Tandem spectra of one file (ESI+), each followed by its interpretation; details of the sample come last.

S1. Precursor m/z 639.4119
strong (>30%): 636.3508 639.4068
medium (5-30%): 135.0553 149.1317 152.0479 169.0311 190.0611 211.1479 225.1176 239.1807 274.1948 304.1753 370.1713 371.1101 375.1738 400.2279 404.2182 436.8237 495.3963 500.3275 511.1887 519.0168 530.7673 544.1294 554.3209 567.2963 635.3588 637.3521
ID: Tentative composition C33H60NaO10+. Another ion of the same compound would help confirm this. RT = 6.6 min

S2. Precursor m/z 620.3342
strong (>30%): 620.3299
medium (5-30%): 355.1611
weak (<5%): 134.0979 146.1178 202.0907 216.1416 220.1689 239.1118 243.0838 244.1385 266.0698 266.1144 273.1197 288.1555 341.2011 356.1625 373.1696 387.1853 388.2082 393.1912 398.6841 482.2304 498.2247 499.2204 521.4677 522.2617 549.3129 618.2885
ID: [M+Na]+ of C33H47N3O7, probably Yanucamide A, C#CCCCC1OC(=O)CCNC(=O)C(Cc2ccccc2)N(C)C(=O)C(C(C)C)OC(=O)C(C(C)C)NC(=O)C1(C)C. RT = 6.5 min.
Peak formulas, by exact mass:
  m/z 134.0979 C9H12N+
  m/z 146.1178 C7H16NO2+
  m/z 239.1118 C9H19O7+
  m/z 273.1197 C13H18N2NaO3+
  m/z 373.1696 C18H26N2NaO5+
  m/z 387.1853 C19H28N2NaO5+
  m/z 549.3129 C32H46NaO6+ (CHN3O lost)
  m/z 620.3299 precursor
Ranked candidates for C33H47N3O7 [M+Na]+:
  Yanucamide A, C#CCCCC1OC(=O)CCNC(=O)C(Cc2ccccc2)N(C)C(=O)C(C(C)C)OC(=O)C(C(C)C)NC(=O)C1(C)C: 0.73
  not listed: 0.27

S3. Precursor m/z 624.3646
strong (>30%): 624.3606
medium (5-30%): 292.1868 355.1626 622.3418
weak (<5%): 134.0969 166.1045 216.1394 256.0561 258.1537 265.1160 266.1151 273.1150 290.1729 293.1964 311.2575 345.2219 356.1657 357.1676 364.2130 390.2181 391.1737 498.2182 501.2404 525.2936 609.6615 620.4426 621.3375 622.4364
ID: Tentative composition C33H51N3NaO7+. RT = 7.2 min.
Peak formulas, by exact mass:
  m/z 134.0969 C9H12N+
  m/z 216.1394 C14H18NO+
  m/z 498.2182 C24H33N3NaO7+
  m/z 624.3606 precursor
Ranked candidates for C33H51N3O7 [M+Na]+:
  CCCCC1OC(=O)CCNC(=O)C(Cc2ccccc2)N(C)C(=O)C(C(C)C)OC(=O)C(C(C)CC)NC(=O)C1(C)C: 0.15
  CCCCCC1OC(=O)CCNC(=O)C(Cc2ccccc2)N(C)C(=O)C(C(C)C)OC(=O)C(C(C)C)NC(=O)C1(C)C (in silico): 0.03
  not listed: 0.82

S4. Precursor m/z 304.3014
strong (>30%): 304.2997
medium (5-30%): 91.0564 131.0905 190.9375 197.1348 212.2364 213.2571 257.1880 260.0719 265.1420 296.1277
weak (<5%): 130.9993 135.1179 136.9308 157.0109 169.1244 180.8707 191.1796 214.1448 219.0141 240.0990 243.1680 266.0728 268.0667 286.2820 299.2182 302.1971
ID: Tentative composition C21H38N+. RT = 5.9 min

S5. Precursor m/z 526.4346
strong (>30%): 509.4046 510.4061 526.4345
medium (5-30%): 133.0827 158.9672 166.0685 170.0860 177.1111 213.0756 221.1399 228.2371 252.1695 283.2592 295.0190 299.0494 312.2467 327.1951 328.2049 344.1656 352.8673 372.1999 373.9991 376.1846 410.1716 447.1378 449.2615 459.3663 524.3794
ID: Tentative composition C27H60NO8+. This scan alone may not settle the call. Some main peaks are unassigned, so the spectrum may be mixed. RT = 7.0 min

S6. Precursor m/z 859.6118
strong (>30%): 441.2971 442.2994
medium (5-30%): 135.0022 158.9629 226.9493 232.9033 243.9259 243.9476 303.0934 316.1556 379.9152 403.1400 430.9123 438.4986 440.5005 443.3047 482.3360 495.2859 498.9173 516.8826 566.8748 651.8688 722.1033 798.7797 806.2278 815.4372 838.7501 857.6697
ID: The ion is C52H84NaO8+. This scan alone may not settle the call. RT = 10.9 min

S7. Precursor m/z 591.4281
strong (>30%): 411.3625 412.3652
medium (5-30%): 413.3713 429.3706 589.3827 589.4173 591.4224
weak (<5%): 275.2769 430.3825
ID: Likely formula C35H58O7 ([M+H]+, ion C35H59O7+). RT = 8.1 min.
Peak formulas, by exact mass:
  m/z 411.3625 C29H47O+
  m/z 429.3706 C29H49O2+
  m/z 591.4224 precursor
Ranked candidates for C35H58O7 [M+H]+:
  CCC(CCC(C)C1CCC2C3C(=O)C=C4CC(OC5OC(CO)C(O)C(O)C5O)CCC4(C)C3CCC12C)C(C)C: 0.45
  not listed: 0.55

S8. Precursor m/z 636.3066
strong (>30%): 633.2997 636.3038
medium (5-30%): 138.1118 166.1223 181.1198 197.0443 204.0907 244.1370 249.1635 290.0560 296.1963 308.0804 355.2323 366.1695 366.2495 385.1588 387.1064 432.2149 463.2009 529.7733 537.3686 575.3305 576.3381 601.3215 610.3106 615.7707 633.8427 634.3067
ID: Tentative composition C33H47KN3O7+. Another ion of the same compound would help confirm this. RT = 6.0 min.
Peak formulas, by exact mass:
  m/z 166.1223 C10H16NO+
  m/z 181.1198 C6H17N2O4+
  m/z 197.0443 C9H9O5+
  m/z 204.0907 C9H15KN3+
  m/z 355.2323 C17H36KN2O3+
  m/z 636.3038 precursor

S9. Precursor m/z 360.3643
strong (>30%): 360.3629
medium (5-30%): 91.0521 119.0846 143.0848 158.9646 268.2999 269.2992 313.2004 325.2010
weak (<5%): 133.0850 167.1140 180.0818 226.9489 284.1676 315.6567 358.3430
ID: [M]+ of C25H46N: Cetalkonium, CCCCCCCCCCCCCCCC[N+](C)(C)Cc1ccccc1, or an isomer much like it. RT = 8.0 min

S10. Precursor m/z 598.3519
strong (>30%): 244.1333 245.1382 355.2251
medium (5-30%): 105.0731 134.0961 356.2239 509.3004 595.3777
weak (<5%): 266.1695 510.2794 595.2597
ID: Tentatively Yanucamide A, C#CCCCC1OC(=O)CCNC(=O)C(Cc2ccccc2)N(C)C(=O)C(C(C)C)OC(=O)C(C(C)C)NC(=O)C1(C)C or a related isomer (C33H47N3O7, [M+H]+). Class: Peptidomimetics. RT = 6.5 min.
Peak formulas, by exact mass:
  m/z 134.0961 C9H12N+
  m/z 244.1333 C15H18NO2+
  m/z 266.1695 C10H24N3O5+
  m/z 356.2239 C22H30NO3+
  m/z 509.3004 C30H41N2O5+ (C3H7NO2 lost)
Ranked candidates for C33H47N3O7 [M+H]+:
  Yanucamide A, C#CCCCC1OC(=O)CCNC(=O)C(Cc2ccccc2)N(C)C(=O)C(C(C)C)OC(=O)C(C(C)C)NC(=O)C1(C)C: 0.30
  not listed: 0.70

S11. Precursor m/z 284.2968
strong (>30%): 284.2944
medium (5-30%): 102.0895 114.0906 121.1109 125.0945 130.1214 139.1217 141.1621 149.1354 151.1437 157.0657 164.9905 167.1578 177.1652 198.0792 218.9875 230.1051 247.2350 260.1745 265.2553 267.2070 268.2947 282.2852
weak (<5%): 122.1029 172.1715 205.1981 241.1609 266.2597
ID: The ion is C18H38NO+. This scan alone may not settle the call. RT = 9.1 min

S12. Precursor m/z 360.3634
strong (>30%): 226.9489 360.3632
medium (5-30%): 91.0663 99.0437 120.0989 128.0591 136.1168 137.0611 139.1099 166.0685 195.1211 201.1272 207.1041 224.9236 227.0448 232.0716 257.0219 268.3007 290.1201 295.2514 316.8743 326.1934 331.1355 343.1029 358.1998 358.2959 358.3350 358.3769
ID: Tentative composition C25H46N+. This scan alone may not settle the call. Some main peaks are unassigned, so the spectrum may be mixed. RT = 7.5 min

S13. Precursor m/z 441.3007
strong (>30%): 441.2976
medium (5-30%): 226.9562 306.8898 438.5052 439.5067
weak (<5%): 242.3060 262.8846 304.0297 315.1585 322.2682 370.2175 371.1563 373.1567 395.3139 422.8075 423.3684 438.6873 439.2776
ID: Tentative composition C26H42NaO4+. RT = 10.9 min

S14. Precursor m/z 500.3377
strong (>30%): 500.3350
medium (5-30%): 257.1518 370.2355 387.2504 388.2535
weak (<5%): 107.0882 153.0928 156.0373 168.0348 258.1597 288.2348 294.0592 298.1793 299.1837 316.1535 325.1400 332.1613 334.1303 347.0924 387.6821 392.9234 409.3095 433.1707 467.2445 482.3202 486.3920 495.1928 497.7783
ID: Tentative composition C30H46NO5+. Another ion of the same compound would help confirm this. RT = 6.3 min

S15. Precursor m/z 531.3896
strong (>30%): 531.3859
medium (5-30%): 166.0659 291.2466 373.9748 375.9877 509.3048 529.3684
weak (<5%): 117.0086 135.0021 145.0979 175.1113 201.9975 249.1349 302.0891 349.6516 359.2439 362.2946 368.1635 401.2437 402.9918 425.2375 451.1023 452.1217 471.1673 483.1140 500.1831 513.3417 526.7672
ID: Tentative composition C27H56NaO8+. Another ion of the same compound would help confirm this. RT = 6.8 min

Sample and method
Source: Cyanobacteria
Mass spectrometer: maXis
Preparation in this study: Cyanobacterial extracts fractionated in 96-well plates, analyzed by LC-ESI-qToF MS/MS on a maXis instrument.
This injection: method: LC-ESI-qToF MS/MS, maXis
Study: Cyanobacteria
